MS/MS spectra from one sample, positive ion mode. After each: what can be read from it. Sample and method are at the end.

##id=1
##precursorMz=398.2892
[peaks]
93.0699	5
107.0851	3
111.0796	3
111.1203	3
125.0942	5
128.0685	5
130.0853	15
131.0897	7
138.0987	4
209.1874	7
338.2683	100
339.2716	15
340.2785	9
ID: Precursor loses C2H4O2 to 338.2683. Ion C22H40NO5+, likely [M+H]+ of C22H39NO5; structure open. Estimated probability 0.72. Elutes at 6.7 min.

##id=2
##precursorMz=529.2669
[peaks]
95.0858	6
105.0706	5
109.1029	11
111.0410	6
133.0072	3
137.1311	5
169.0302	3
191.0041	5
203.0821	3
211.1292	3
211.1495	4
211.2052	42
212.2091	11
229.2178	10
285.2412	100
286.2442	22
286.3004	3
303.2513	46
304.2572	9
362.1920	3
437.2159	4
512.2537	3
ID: Probably SQMG 14:0, C23H44O11S, as [M+H]+. This ion alone may not settle the call. Estimated probability 0.74. Elutes at 3.7 min.

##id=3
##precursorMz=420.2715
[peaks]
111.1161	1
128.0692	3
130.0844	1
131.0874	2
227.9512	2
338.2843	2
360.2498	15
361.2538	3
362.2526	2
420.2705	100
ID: Precursor loses C2H4O2 to 360.2498. Tentative composition C22H39NNaO5+. Estimated probability 0.85. Elutes at 6.7 min.

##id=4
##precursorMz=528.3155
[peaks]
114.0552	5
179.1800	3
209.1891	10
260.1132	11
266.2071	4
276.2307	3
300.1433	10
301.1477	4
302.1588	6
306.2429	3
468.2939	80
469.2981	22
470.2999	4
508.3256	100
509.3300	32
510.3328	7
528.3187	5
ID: Precursor loses C2H4O2 to 468.2939. Tentative composition C27H46NO9+. This ion alone may not settle the call. Some main peaks are unassigned, so the spectrum may be mixed. Elutes at 6.7 min.

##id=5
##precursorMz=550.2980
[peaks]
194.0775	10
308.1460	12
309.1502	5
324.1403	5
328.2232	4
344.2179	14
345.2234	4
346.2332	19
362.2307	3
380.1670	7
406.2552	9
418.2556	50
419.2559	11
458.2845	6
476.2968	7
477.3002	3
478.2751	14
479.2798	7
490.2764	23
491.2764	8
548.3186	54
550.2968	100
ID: Precursor loses C2H4O2 to 490.2764, C2H2O3 to 476.2968, C5H8O4 to 418.2556. Ion C27H45NNaO9+, likely [M+Na]+ of C27H45NO9; structure open. Estimated probability 0.78. Elutes at 6.6 min.

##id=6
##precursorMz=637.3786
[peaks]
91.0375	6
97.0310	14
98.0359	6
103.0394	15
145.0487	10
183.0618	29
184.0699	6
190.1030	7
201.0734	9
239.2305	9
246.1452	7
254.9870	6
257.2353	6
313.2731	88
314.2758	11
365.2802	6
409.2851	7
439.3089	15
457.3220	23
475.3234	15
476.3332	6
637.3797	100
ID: Precursor loses C6H10O5 to 475.3234, C12H20O10 to 313.2731. By mass alone: 103.0394 C4H7O3+. No formula scored well. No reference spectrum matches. Elutes at 4.9 min.

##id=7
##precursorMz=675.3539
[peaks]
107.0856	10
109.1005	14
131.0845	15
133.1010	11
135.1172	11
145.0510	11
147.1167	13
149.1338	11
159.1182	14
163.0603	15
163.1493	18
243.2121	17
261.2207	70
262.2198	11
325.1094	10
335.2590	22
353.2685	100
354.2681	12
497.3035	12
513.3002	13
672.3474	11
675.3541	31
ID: Precursor loses C6H10O5 to 513.3002. By mass alone: 147.1167 C11H15+, 135.1172 C10H15+, 133.1010 C10H13+, 131.0845 C10H11+, 109.1005 C8H13+, 107.0856 C8H11+. No formula scored well. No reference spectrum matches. Elutes at 3.9 min.

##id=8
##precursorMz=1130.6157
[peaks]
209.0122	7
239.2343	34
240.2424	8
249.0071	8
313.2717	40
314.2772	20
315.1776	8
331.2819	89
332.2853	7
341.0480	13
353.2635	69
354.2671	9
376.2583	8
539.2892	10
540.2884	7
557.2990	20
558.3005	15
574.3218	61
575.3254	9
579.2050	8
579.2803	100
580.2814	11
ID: Tentative composition C50H100NO22S2+. This ion alone may not settle the call. Some main peaks are unassigned, so the spectrum may be mixed. Elutes at 4.4 min.

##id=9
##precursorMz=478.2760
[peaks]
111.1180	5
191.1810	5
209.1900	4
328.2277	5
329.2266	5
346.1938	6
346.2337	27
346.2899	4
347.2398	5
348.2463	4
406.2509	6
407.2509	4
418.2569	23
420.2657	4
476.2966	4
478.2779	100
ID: Precursor loses C5H8O4 to 346.2337. Tentative composition C24H41NNaO7+. A better scan would help confirm this. Estimated probability 0.80. Elutes at 6.2 min.

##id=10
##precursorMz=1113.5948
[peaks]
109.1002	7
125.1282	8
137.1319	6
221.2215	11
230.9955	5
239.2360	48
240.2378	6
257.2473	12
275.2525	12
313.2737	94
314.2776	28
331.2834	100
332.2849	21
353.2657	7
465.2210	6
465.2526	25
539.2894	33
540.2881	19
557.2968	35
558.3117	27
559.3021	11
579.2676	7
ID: By mass alone: 137.1319 C10H17+, 109.1002 C8H13+. No formula scored well. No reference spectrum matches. Elutes at 4.4 min.

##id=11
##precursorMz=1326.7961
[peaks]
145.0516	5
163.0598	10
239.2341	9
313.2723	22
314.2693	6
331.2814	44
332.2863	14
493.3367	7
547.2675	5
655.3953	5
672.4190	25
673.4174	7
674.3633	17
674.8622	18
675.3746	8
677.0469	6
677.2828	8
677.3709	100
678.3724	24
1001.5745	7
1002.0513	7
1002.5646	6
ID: Ion formula C62H120NO28+; adduct and structure open. This ion alone may not settle the call. Some main peaks are unassigned, so the spectrum may be mixed. Elutes at 4.9 min.

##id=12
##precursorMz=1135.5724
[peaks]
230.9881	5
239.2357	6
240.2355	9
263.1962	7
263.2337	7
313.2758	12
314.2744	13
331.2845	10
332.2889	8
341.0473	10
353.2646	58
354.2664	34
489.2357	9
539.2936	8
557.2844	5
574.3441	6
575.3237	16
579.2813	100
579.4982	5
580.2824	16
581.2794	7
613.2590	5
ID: Tentative composition C50H96NaO22S2+. Some main peaks are unassigned, so the spectrum may be mixed. Elutes at 4.3 min.

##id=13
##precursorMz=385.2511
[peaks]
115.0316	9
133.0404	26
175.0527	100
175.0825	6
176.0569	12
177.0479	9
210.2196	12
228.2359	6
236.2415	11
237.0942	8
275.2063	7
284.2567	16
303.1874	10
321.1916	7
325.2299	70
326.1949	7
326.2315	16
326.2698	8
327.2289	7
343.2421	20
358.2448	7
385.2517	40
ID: Precursor loses C2H4O2 to 325.2299. Formula candidates: C20H37N2O3S+ 0.33. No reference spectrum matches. Elutes at 7.2 min.

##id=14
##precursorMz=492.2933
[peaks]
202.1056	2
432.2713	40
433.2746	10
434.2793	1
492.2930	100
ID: Precursor loses C2H4O2 to 432.2713. Ion C25H43NNaO7+, likely [M+Na]+ of C25H43NO7; structure open. This ion alone may not settle the call. Estimated probability 0.75. Elutes at 7.3 min.

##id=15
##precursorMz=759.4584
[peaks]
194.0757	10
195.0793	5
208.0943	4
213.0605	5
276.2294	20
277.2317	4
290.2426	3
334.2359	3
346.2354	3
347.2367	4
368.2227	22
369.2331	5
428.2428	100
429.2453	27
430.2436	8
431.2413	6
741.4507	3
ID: Formula candidates: C42H67N2O8S+ 0.12. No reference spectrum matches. Elutes at 6.5 min.

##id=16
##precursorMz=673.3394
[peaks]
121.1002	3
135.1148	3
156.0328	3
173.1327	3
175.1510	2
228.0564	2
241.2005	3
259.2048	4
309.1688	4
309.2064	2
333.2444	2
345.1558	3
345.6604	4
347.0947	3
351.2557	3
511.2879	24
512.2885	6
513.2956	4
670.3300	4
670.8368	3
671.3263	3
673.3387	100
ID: Precursor loses C6H10O5 to 511.2879. Tentative composition C31H54NaO14+. Estimated probability 0.58. Elutes at 3.6 min.

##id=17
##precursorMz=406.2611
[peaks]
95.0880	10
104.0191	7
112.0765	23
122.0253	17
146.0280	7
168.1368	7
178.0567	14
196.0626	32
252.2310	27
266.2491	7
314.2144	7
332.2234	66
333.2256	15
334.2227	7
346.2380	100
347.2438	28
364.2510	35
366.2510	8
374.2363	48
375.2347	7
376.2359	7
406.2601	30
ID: Precursor loses C2H2O to 364.2510, C2H4O2 to 346.2380. No formula scored well. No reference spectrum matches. Elutes at 6.5 min.

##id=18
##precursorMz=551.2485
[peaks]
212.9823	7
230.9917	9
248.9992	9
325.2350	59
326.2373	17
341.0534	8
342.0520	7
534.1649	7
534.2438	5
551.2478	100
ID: Probably SQMG 14:0, C23H44O11S, as [M+Na]+. Estimated probability 0.76. Elutes at 3.7 min.

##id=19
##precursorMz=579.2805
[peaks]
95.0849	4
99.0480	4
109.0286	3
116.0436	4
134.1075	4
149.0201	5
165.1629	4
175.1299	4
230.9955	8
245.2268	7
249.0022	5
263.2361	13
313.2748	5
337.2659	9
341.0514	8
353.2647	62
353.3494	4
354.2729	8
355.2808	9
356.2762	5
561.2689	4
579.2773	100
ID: Probably SQMG 16:0, C25H48O11S, as [M+Na]+. Estimated probability 0.75. Elutes at 4.3 min.

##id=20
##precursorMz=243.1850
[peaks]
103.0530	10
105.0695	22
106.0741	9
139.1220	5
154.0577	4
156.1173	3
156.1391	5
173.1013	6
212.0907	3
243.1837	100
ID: By mass alone: 139.1220 C8H15N2+, 105.0695 C8H9+, 103.0530 C8H7+. No formula scored well. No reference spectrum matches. Elutes at 2.9 min.

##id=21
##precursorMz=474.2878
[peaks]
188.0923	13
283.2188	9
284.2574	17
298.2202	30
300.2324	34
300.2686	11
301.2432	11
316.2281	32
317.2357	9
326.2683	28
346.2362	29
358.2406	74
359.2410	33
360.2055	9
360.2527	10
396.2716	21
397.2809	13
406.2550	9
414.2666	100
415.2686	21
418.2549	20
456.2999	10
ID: Precursor loses C2H4O2 to 414.2666. Tentative composition C24H44NO6S+. Estimated probability 0.58. Elutes at 6.3 min.

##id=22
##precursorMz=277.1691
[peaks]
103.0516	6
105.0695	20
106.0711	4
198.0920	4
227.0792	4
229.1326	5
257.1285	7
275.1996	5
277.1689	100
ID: Tentative composition C19H21N2+. Elutes at 2.9 min.

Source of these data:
Sample origin: Alcyonacea (coral)
MS platform: maXis 4G
Preparation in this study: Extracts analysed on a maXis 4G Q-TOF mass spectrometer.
Study design: Extracts of coral samples and some cyanobacterial collections were profiled by LC-MS/MS for a GNPS molecular networking survey.
Sample: material: coral extract; method: maXis 4G, LC-MS/MS
Data set: SIO coral
